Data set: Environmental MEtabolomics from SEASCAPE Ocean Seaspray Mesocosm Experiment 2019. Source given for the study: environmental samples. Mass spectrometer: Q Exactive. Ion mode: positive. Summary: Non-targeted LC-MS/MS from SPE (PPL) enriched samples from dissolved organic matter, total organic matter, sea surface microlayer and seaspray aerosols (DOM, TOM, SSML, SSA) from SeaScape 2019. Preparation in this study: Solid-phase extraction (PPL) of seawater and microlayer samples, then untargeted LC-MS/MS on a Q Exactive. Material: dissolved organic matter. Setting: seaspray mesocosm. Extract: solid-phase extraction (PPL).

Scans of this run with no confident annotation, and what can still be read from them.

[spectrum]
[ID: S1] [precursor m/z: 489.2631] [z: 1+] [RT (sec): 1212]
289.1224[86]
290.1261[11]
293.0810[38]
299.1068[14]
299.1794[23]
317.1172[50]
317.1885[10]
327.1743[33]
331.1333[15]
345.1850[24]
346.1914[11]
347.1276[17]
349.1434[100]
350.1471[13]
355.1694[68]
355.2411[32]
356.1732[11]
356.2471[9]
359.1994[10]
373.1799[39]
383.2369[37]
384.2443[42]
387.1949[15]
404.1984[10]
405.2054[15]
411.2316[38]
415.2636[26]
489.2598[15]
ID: Formula candidates: C31H37O5+ (97% of fragment height). Assuming C31H37O5+: fragment formulas: 415.2636 C29H35O2+, 411.2316 C29H31O2+, 405.2054 C26H29O4+, 387.1949 C26H27O3+, 383.2369 C28H31O+, 373.1799 C25H25O3+, 359.1994 C25H27O2+, 355.2411 C27H31+, 355.1694 C25H23O2+, 349.1434 C22H21O4+, 347.1276 C22H19O4+, 345.1850 C24H25O2+, 331.1333 C22H19O3+, 327.1743 C24H23O+, 317.1885 C23H25O+, 317.1172 C21H17O3+, 299.1794 C23H23+, 299.1068 C21H15O2+, 293.0810 C18H13O4+, 289.1224 C20H17O2+. Neutral losses: C2H2O3 to 415.2636.

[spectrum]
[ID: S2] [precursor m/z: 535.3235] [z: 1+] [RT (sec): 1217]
111.0045[1] C3H4NaO3+
155.0313[3] C5H8NaO4+
155.0670[1] C6H12NaO3+
172.0335[1]
183.0629[1] C7H12NaO4+
183.0978[1]
199.0577[2] C7H12NaO5+
233.1532[4] C15H21O2+
271.1134[1]
287.1088[1] C11H20NaO7+
290.0968[1]
335.1248[1]
391.1891[1]
409.1833[2] C19H30NaO8+
447.2502[1]
449.2135[3] C22H34NaO8+ (C6H14 lost)
503.3191[1]
531.2707[1]
535.3239[100] C28H48NaO8+ (precursor)
ID: C28H48NaO8+; most likely C28H48O8 as [M+Na]+. No structure assigned. Estimated probability 0.87.

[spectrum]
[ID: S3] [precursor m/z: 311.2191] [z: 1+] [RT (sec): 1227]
67.0543[1] C5H7+
69.0696[5] C5H9+
81.0696[4] C6H9+
83.0854[4] C6H11+
86.0453[1]
95.0854[6] C7H11+
97.1005[3] C7H13+
107.0850[1] C8H11+
109.1010[8] C8H13+
111.1165[4] C8H15+
121.1010[3] C9H13+
123.1168[5] C9H15+
128.0664[1]
135.1167[2] C10H15+
137.1328[4] C10H17+
149.1322[4] C11H17+
151.1482[4] C11H19+
161.0955[1]
163.1475[1] C12H19+
165.1631[1] C12H21+
191.1791[1] C14H23+
209.1169[7]
217.1013[1]
237.1104[3]
244.8155[1]
269.1161[1]
293.2236[1]
311.2198[100] C16H32NaO4+ (precursor)
ID: C16H32NaO4+; most likely C16H32O4 as [M+Na]+. No structure assigned. A better scan would help confirm this. Estimated probability 0.82.

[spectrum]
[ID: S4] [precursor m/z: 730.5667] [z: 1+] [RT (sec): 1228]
57.0697[15] C4H9+
59.0489[100] C3H7O+
61.9927[9]
71.8938[6]
85.9942[7]
115.1114[14] C7H15O+
117.0905[17] C6H13O2+
148.8698[6]
173.1535[17] C10H21O2+
188.8528[6]
202.8198[5]
248.7388[6]
270.1278[6]
335.7800[6]
474.9677[7]
648.4926[6]
730.5674[10] C37H80NO12+ (precursor)
ID: C37H80NO12+; most likely C37H76O12 as [M+NH4]+. No structure assigned. Estimated probability 0.85.
Structure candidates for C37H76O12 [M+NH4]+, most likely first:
CCCCOCC(C)OCC(C)OCC(C)OCC(C)OCC(C)OCC(C)OCC(C)OCC(C)OCC(C)OCC(C)OCC(C)O: 0.35
CCCCOC(C)COC(C)COC(C)COC(C)COC(C)COC(C)COC(C)COC(C)COC(C)COC(C)COC(C)CO: 0.20
CCCCOCCCOCCCOCCCOCCCOCCCOCCCOCCCOCCCOCCCOCCCOCCCO: 0.03
none of these: 0.42

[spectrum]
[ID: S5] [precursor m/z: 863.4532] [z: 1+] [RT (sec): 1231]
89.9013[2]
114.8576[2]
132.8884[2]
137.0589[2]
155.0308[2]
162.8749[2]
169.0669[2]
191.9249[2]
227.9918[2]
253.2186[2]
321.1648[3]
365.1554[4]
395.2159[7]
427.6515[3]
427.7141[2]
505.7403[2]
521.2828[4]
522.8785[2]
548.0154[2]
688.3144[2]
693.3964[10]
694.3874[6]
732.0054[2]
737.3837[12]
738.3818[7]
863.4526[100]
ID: Tentative composition C47H68NaO13+. Another ion of the same compound would help confirm this.

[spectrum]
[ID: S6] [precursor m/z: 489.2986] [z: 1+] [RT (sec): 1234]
57.0696[2] C4H9+
67.0542[1] C5H7+
98.0959[2]
107.0853[2] C8H11+
133.1010[3] C10H13+
179.1064[6] C11H15O2+
187.0756[1] C12H11O2+
188.0836[6] C12H12O2+•
189.0903[2] C12H13O2+
190.0811[2]
191.1063[11] C12H15O2+
203.1070[1] C13H15O2+
205.1226[1] C13H17O2+
215.1071[2] C14H15O2+
227.1429[7] C16H19O+
229.1220[1] C15H17O2+
237.1271[4] C17H17O+
243.1378[6] C16H19O2+
245.1533[10] C16H21O2+
255.1379[10] C17H19O2+
311.2005[17] C21H27O2+
349.1805[2]
377.1746[3] C24H25O4+
405.2421[10] C27H33O3+ (C5H8O lost)
406.2468[1]
433.2371[23] C28H33O4+ (C4H8 lost)
434.2408[3]
489.2995[100] C32H41O4+ (precursor)
ID: Tentative composition C32H41O4+. Estimated probability 0.67.

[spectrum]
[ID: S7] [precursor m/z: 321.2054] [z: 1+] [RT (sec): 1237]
52.9168[4]
81.0691[11] C6H9+
99.8933[5]
121.1004[5] C9H13+
130.0655[4]
145.1010[5] C11H13+
149.0230[100] C8H5O3+
149.8866[5]
156.1221[5]
179.9744[4]
279.1741[5]
ID: Tentative composition C19H29O4+. Estimated probability 0.83.
Structure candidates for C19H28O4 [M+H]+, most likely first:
2-undecoxycarbonylbenzoic acid, CCCCCCCCCCCOC(=O)c1ccccc1C(=O)O: 0.12
2-(2,8-dimethylnonan-4-yloxycarbonyl)benzoic acid, CC(C)CCCC(CC(C)C)OC(=O)c1ccccc1C(=O)O: 0.04
none of these: 0.84

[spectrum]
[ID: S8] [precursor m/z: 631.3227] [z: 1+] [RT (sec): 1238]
181.0103[25] C6H6NaO5+
182.0136[2]
233.1526[3] C15H21O2+
485.3115[1]
487.2434[2] C29H36NaO5+
487.3192[1]
557.2805[1]
572.3091[37] C34H45NaO6+•
573.3120[14]
574.3149[1]
575.3311[2]
576.3327[1]
603.3273[10] C35H48NaO7+ (CO lost)
604.3276[3]
631.3225[100] C36H48NaO8+ (precursor)
ID: Tentative composition C36H48NaO8+. Estimated probability 0.51.

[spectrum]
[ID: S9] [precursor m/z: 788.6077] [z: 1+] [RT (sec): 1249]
57.0696[12] C4H9+
59.0489[100] C3H7O+
66.9922[3]
67.0619[3]
77.0591[3]
92.0768[3]
115.1114[14] C7H15O+
117.0908[22] C6H13O2+
123.1357[3]
147.1286[3]
163.1286[3]
173.1534[15] C10H21O2+
182.1877[3]
311.2435[3]
526.7128[3]
634.1030[4]
652.2951[3]
653.8535[3]
ID: C40H86NO13+; most likely C40H82O13 as [M+NH4]+. No structure assigned. Class: Organooxygen compounds. Estimated probability 0.85.
Structure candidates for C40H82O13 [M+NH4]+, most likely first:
CCCCOCC(C)OCC(C)OCC(C)OCC(C)OCC(C)OCC(C)OCC(C)OCC(C)OCC(C)OCC(C)OCC(C)OCC(C)O: 0.40
CCCCOC(C)COC(C)COC(C)COC(C)COC(C)COC(C)COC(C)COC(C)COC(C)COC(C)COC(C)COC(C)CO: 0.26
none of these: 0.34

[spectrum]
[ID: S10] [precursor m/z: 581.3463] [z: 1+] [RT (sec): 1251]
57.0696[3]
83.0489[8] C5H7O+
141.0695[3]
147.1166[18] C11H15+
159.0803[3]
219.0646[5] C12H11O4+
227.0464[4]
233.1533[100] C15H21O2+
234.1570[7]
239.0464[14]
247.1324[3]
274.1199[2]
275.1273[39] C16H19O4+
276.1304[4]
295.1087[3]
303.1949[3]
307.1899[8] C18H27O4+
317.1744[3]
337.0232[79]
338.0269[6]
375.1798[7] C21H27O6+
393.0858[34]
394.0895[4]
413.0545[4]
469.1165[14]
505.3304[5] C33H45O4+ (C2H4O3 lost)
525.1789[13]
526.1832[3]
ID: Tentative composition C35H49O7+. Estimated probability 0.63.

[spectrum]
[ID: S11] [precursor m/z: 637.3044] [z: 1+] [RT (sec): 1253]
57.9707[5]
62.0412[4]
78.0457[5]
79.9385[6]
85.8934[4]
92.8816[6]
147.1163[14] C11H15+
162.0079[4]
183.8323[5]
184.0797[5]
185.7942[4]
239.0463[17] C11H12O4P+
315.3940[5]
337.0235[100] C11H15O8P2+
362.3330[5]
393.0854[81] C15H23O8P2+
444.8836[6]
469.1198[25]
508.1631[5]
525.1794[45] C25H35O8P2+
543.5649[5]
581.2419[24] C29H43O8P2+ (C4H8 lost)
ID: Tentatively CC(C)(C)c1ccc(OP2(=O)OCC3(CO2)COP(=O)(Oc2ccc(C(C)(C)C)cc2C(C)(C)C)OC3)c(C(C)(C)C)c1 (C33H50O8P2, [M+H]+). Estimated probability 0.61.
Structure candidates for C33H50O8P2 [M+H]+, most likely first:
CC(C)(C)c1ccc(OP2(=O)OCC3(CO2)COP(=O)(Oc2ccc(C(C)(C)C)cc2C(C)(C)C)OC3)c(C(C)(C)C)c1: 0.61
none of these: 0.39

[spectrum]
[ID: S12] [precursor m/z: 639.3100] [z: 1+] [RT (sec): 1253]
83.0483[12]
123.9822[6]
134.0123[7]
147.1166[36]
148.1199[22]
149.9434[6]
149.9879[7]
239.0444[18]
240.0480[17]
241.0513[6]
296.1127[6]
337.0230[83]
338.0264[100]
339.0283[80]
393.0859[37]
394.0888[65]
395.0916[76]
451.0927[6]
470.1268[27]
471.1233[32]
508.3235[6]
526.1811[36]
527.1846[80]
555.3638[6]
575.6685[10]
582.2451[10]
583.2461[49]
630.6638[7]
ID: Neutral losses: C4H8 to 583.2461. Low-mass fragments fit 147.1166 C11H15+.

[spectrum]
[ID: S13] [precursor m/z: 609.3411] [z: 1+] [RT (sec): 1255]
59.0486[3]
71.0848[3]
85.1010[3]
89.0590[4]
98.9832[3]
121.0645[9] C8H9O+
124.9995[31]
147.0805[3]
165.0909[4]
169.0255[12]
233.1532[100] C15H21O2+
247.2057[7] C17H27O+
347.1844[5] C20H27O5+
549.3205[8] C34H45O6+ (C2H4O2 lost)
ID: Tentative composition C36H49O8+. Estimated probability 0.59.

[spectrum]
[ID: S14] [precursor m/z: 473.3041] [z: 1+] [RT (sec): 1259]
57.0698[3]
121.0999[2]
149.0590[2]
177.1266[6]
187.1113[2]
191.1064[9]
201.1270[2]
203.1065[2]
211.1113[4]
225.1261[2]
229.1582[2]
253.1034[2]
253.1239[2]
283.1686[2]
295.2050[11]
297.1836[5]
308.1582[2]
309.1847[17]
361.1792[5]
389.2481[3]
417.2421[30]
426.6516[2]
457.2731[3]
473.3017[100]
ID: Formula candidates: C32H41O3+ (86% of fragment height). If right, neutral C32H40O3, [M+H]+. Assuming C32H41O3+: fragments: 457.2731 C31H37O3+, 417.2421 C28H33O3+, 361.1792 C24H25O3+, 309.1847 C21H25O2+, 297.1836 C20H25O2+, 295.2050 C21H27O+, 283.1686 C19H23O2+, 229.1582 C16H21O+, 225.1261 C16H17O+, 211.1113 C15H15O+, 203.1065 C13H15O2+, 201.1270 C14H17O+, 191.1064 C12H15O2+, 187.1113 C13H15O+, 177.1266 C12H17O+, 149.0590 C9H9O2+, 57.0698 C4H9+. Neutral losses: C4H8 to 417.2421.

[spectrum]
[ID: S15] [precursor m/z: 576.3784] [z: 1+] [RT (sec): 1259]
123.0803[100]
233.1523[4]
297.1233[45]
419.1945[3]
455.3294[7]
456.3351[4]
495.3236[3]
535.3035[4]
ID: Formula candidates: C35H50N3O4+ (64% of fragment height). Low-mass fragments fit 123.0803 C8H11O+.

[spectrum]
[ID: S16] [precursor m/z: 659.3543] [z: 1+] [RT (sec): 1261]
166.9948[2]
209.0416[2]
513.2963[7] C32H42NaO4+
514.3005[3]
541.2924[3]
542.2985[2]
545.3237[3]
559.3015[9] C33H44NaO6+
560.3046[3]
573.3177[100] C34H46NaO6+ (C4H6O2 lost)
574.3209[38]
575.3235[6]
617.3066[3]
659.3542[10] C38H52NaO8+ (precursor)
ID: Tentative composition C38H52NaO8+. Another ion of the same compound would help confirm this. Estimated probability 0.78.

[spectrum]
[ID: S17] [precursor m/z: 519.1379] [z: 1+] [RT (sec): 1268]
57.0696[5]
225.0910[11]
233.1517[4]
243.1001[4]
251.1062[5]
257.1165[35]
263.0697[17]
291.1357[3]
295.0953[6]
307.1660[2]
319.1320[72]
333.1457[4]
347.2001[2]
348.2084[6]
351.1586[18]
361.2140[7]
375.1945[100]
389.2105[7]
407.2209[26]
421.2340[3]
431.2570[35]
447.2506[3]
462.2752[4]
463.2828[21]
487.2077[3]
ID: Reads as siloxane background ion. A better scan would help confirm this. Estimated probability 0.93.

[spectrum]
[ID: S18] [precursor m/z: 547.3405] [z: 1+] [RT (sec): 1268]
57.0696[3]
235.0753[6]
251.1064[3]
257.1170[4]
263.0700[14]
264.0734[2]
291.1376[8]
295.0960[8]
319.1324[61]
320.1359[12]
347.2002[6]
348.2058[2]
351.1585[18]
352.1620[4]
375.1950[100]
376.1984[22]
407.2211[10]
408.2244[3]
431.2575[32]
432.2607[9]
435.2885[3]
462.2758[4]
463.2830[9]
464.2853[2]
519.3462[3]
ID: Formula candidates: C35H47O5+ (82% of fragment height).

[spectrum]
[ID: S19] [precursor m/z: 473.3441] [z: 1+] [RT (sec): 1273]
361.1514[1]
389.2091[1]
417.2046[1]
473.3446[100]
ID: The ion is C24H50NaO7+. Another ion of the same compound would help confirm this.
